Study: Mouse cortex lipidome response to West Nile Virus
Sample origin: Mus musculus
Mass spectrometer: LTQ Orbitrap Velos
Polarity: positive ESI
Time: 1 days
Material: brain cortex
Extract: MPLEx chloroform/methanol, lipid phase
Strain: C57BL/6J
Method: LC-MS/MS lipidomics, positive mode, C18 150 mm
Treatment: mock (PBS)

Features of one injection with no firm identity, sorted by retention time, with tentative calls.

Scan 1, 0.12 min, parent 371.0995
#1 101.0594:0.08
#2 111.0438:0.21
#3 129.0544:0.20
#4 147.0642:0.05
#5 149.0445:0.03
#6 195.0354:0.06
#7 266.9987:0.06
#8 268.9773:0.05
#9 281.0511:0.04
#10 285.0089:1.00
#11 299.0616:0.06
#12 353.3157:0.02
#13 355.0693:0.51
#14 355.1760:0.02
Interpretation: Low-mass fragments fit 129.0544 C6H9O3+, 111.0438 C6H7O2+, 101.0594 C5H9O2+.

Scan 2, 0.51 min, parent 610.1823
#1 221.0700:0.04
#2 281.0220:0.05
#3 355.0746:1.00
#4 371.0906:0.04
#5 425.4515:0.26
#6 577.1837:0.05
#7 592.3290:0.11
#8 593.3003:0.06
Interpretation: Reads as siloxane background ion. This scan alone may not settle the call. Estimated probability 0.93.

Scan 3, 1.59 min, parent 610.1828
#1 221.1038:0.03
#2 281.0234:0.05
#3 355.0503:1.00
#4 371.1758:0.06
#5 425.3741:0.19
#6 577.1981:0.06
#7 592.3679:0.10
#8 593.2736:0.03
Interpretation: Reads as siloxane background ion. This scan alone may not settle the call. Estimated probability 0.93.

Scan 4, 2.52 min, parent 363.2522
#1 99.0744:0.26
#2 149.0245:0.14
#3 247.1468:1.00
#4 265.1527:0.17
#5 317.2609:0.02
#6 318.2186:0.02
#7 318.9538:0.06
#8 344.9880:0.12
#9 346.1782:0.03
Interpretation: Tentative formulas, best first: C22H35O4+ 0.31.

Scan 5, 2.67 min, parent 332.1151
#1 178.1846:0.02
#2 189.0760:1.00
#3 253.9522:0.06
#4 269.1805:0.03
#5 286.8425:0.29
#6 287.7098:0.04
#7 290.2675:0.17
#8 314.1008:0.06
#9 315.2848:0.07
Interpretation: Tentative formulas, best first: C14H22NO6S+ 0.10.

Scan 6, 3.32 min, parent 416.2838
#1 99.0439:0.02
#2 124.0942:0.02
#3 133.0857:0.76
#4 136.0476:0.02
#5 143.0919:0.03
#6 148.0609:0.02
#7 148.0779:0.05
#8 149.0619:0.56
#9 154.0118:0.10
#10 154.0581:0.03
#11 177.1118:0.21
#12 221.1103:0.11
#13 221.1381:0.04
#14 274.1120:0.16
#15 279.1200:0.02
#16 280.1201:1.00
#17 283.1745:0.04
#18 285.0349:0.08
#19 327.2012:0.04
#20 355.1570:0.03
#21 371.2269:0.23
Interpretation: Neutral losses: C2H7N to 371.2269. Low-mass fragments fit 133.0857 C6H13O3+.

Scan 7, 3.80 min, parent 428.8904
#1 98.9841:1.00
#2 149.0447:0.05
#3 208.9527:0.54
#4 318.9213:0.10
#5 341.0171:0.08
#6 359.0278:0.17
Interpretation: Likely Tris(1,3-dichloro-2-propyl) phosphate, O=P(OC(CCl)CCl)(OC(CCl)CCl)OC(CCl)CCl or a close isomer (C9H15Cl6O4P, [M+H]+). Class: Organic phosphoric acids and derivatives. Estimated probability 0.77.
Candidates for C9H15Cl6O4P [M+H]+, with the chance of each: Tris(1,3-dichloro-2-propyl) phosphate, O=P(OC(CCl)CCl)(OC(CCl)CCl)OC(CCl)CCl: 0.40; not listed: 0.60
Peak formulas, by exact mass: 208.9527 = C3H8Cl2O4P+

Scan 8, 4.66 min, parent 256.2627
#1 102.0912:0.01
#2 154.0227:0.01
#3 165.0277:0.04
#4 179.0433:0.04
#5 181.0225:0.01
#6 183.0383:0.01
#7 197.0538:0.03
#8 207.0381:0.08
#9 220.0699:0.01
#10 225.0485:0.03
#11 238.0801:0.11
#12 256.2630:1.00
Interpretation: Tentative composition C16H34NO+. This scan alone may not settle the call.

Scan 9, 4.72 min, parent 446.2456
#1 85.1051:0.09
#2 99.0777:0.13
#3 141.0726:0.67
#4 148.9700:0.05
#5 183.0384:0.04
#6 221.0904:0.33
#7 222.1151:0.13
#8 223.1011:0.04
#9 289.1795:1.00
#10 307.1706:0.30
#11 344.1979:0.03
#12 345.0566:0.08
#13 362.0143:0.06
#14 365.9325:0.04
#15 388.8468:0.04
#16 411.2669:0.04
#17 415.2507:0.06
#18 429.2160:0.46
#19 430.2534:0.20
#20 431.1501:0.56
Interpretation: Tentative composition C24H36N3O3S+. Estimated probability 0.55.
Peak formulas, by exact mass: 307.1706 = C16H25N3OS+•; 289.1795 = C18H25O3+; 222.1151 = C9H20NO3S+; 141.0726 = C8H13S+

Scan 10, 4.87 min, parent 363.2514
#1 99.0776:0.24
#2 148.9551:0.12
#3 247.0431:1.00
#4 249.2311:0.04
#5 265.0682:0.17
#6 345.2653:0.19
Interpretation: Tentative composition C22H35O4+. This scan alone may not settle the call. Some main peaks are unassigned, so the spectrum may be mixed.

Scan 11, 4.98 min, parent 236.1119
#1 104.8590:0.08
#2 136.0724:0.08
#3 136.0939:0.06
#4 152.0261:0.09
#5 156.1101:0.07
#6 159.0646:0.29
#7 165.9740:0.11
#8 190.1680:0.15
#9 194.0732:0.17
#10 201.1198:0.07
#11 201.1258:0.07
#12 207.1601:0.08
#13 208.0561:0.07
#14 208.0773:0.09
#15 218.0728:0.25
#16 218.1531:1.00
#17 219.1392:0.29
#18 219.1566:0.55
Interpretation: Tentative composition C9H18NO6+. This scan alone may not settle the call.

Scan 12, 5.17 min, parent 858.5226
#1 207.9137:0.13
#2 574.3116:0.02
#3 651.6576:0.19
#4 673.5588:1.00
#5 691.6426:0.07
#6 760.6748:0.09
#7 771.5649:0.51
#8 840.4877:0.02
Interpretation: Composition C46H78NNaO10P+; not identified further. This scan alone may not settle the call.

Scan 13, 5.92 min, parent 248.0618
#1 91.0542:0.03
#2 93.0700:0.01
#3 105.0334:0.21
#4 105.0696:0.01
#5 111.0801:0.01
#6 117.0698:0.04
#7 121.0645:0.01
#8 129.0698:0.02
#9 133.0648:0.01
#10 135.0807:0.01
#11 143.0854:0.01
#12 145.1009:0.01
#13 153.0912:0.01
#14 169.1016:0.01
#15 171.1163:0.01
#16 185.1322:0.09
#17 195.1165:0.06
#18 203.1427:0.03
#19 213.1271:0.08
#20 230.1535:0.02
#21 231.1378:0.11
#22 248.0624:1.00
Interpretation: No annotation.

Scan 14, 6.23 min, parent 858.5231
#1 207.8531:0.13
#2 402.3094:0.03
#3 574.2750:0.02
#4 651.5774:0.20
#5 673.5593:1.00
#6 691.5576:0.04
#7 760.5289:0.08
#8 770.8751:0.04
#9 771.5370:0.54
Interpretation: Composition C46H78NNaO10P+; not identified further. This scan alone may not settle the call.

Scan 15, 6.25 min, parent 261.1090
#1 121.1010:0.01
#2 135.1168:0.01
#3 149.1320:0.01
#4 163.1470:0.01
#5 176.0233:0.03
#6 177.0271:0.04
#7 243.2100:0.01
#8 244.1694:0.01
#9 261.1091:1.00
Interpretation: Low-mass fragments fit 149.1320 C11H17+, 135.1168 C10H15+, 121.1010 C9H13+.

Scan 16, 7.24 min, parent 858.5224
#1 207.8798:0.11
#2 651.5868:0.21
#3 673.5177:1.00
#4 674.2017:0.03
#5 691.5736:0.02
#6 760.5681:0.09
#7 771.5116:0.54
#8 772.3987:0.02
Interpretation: Tentatively the lipid PS 40:6 (C46H78NO10P, [M+Na]+). Another ion of the same compound would help confirm this. Estimated probability 0.64.

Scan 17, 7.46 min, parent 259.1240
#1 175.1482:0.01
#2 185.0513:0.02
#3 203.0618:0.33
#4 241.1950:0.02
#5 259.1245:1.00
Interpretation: Tentative formulas, best first: C17H20Cl+ 0.85. Neutral losses: C4H8 to 203.0618.

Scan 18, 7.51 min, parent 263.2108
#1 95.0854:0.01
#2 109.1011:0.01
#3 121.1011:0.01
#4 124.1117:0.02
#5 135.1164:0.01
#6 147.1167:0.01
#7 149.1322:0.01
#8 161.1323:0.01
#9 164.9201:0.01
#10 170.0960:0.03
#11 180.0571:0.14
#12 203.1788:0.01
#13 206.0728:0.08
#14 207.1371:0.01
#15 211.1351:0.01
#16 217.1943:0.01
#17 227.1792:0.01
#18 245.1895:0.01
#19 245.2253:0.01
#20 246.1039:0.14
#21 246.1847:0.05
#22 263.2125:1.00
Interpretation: Neutral losses: NH3 to 246.1847. Low-mass fragments fit 161.1323 C12H17+, 149.1322 C11H17+, 135.1164 C10H15+, 124.1117 C8H14N+, 121.1011 C9H13+, 109.1011 C8H13+.

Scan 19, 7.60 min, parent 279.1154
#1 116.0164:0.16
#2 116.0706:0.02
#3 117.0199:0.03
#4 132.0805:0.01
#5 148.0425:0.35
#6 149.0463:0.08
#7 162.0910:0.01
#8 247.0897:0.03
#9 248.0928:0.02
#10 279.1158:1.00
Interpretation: Tentative formulas, best first: C14H19N2O2S+ 0.90. If right, neutral C14H18N2O2S, [M+H]+. Assuming C14H19N2O2S+: assigned ions: 247.0897 C13H15N2OS+, 148.0425 C5H10NO2S+, 116.0706 C5H10NO2+, 116.0164 C4H6NOS+.

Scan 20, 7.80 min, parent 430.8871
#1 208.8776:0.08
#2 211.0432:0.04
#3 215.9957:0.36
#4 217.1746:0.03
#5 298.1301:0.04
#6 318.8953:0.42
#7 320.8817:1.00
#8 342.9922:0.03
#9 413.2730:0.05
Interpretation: Reads as inorganic or metal-containing ion. This scan alone may not settle the call. Estimated probability 0.78.

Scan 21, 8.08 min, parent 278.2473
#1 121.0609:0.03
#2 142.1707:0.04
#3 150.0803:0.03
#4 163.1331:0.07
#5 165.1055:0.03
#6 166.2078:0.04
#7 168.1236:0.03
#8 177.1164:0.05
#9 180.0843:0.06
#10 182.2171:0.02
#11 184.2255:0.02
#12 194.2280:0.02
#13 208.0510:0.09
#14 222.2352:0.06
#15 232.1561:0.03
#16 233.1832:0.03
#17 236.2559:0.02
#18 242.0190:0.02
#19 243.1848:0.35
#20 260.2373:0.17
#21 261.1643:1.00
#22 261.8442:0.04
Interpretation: Tentative composition C18H32NO+. Some main peaks are unassigned, so the spectrum may be mixed.

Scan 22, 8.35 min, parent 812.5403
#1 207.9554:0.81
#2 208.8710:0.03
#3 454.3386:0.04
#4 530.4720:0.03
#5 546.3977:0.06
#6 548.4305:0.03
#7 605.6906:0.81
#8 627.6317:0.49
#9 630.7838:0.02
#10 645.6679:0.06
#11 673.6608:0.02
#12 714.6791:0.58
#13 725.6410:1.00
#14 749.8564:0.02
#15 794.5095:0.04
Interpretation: Tentative composition C44H79NO10P+. Some main peaks are unassigned, so the spectrum may be mixed.
